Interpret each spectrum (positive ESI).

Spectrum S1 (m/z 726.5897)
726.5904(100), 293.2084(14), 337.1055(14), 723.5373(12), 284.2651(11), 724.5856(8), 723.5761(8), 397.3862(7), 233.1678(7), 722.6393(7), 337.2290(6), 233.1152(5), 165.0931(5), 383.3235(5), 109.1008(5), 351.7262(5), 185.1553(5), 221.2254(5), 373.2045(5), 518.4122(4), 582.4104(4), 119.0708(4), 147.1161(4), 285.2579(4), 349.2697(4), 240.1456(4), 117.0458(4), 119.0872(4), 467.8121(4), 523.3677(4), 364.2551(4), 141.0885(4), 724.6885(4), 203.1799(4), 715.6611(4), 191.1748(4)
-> Fragments with one fitting formula: 147.1161 C11H15+, 119.0708 C5H11O3+, 109.1008 C8H13+. No confident formula. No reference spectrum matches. It comes off at 619 s.

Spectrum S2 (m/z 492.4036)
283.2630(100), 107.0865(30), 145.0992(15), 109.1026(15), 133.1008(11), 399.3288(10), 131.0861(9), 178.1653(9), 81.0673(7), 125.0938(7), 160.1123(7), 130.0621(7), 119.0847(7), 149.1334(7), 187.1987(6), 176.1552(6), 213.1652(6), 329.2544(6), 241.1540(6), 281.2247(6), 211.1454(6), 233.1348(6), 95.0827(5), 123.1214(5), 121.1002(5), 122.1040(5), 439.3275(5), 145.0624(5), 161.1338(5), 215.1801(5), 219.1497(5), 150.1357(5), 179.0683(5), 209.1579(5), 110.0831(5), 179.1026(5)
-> Tentative composition C30H54NO4+. It comes off at 529 s.
Annotated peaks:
- 119.0847 C9H11+
- 121.1002 C9H13+
- 131.0861 C10H11+
- 133.1008 C10H13+
- 160.1123 C11H14N+
- 283.2630 C18H35O2+

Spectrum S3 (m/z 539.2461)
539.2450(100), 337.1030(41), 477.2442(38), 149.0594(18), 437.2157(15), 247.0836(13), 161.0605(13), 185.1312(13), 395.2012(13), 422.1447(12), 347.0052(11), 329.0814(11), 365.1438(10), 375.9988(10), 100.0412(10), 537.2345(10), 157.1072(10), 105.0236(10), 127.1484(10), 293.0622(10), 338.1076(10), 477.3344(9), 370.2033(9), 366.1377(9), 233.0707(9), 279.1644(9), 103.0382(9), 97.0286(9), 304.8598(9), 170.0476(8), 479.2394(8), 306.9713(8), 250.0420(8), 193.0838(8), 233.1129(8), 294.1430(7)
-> Tentative composition C25H40NaO11+. Another ion of the same compound would help confirm this. It comes off at 249 s.

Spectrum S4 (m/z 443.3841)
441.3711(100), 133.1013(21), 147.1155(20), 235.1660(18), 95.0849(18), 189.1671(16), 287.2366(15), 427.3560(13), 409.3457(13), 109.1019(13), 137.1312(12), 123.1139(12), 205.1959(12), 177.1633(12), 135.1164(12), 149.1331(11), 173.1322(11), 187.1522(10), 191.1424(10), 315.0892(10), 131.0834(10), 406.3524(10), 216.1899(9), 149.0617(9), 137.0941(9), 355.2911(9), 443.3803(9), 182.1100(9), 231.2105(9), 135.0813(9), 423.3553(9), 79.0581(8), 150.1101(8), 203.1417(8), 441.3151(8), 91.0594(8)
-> Fragments with one fitting formula: 173.1322 C13H17+, 135.1164 C10H15+, 133.1013 C10H13+, 95.0849 C7H11+. No confident formula. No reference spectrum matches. It comes off at 564 s.

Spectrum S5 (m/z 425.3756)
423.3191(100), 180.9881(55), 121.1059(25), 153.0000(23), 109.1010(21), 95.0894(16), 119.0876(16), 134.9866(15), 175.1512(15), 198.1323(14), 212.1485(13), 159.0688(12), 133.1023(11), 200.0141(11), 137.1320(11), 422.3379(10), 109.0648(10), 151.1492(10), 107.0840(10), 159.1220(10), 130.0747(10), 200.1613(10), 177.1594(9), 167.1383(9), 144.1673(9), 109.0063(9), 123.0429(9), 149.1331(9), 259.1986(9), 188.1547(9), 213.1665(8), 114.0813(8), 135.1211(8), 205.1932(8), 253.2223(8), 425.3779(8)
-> Tentative composition C30H49O+. Some main peaks are unassigned, so the spectrum may be mixed. It comes off at 594 s.

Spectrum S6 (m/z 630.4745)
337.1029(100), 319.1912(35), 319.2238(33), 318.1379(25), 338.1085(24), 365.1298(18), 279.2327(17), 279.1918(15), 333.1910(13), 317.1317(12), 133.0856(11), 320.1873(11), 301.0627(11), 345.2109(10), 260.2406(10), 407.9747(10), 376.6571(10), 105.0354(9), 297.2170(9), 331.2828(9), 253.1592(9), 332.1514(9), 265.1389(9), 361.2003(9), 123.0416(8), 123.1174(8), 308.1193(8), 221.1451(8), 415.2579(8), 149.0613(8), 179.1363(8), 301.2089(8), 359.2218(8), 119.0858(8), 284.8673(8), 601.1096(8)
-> Fragments with one fitting formula: 133.0856 C6H13O3+, 119.0858 C9H11+. No confident formula. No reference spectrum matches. It comes off at 345 s.

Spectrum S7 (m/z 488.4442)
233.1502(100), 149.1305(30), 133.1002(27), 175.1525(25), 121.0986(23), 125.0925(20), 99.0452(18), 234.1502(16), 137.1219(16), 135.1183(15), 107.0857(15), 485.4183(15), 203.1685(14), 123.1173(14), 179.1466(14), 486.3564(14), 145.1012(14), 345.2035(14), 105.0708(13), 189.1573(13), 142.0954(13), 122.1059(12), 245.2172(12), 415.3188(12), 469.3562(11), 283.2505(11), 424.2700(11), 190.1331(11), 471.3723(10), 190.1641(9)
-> Tentative composition C32H58NO2+. Some main peaks are unassigned, so the spectrum may be mixed. It comes off at 604 s.

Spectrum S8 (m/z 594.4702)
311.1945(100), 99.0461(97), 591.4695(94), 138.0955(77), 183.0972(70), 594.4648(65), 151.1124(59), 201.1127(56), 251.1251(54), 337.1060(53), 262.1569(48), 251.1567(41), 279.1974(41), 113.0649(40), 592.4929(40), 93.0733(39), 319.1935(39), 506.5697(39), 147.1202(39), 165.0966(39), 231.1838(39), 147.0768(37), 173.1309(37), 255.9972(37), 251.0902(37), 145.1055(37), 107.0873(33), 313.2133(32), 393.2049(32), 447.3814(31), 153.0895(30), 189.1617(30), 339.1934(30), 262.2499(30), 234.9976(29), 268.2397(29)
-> Tentative composition C35H64NO6+. It comes off at 664 s.

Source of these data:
Organism or sample type: Homo sapiens
Acquired on: maXis
Study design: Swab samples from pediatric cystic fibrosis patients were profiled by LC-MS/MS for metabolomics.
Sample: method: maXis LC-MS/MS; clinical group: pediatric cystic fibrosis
Data set: Pediatric CF samples
